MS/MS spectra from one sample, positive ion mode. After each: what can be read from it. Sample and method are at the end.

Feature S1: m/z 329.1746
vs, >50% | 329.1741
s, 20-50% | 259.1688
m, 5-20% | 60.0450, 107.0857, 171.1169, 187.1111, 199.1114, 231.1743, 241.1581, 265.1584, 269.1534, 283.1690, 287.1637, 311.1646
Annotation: Low-mass fragments fit 171.1169 C13H15+, 107.0857 C8H11+, 60.0450 C2H6NO+. tR 4.0 min.

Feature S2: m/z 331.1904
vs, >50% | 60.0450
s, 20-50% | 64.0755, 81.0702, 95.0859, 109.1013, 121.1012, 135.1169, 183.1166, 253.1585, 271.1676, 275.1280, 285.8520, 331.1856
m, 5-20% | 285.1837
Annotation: Low-mass fragments fit 135.1169 C10H15+, 109.1013 C8H13+, 95.0859 C7H11+, 81.0702 C6H9+. tR 4.0 min.

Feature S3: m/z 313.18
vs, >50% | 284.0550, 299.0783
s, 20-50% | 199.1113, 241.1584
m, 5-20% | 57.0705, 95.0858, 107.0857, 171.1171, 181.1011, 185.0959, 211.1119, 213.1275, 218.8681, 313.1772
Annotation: Low-mass fragments fit 171.1171 C13H15+, 107.0857 C8H11+, 95.0858 C7H11+. tR 4.0 min.

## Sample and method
Source: Euphorbiaceae
MS platform: Q-Exactive Plus
Preparation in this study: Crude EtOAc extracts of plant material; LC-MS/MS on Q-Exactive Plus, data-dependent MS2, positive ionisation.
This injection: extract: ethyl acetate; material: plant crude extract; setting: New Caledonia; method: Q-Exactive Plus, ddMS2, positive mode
Dataset: New Caledonian Euphorbiaceae part2
Accession: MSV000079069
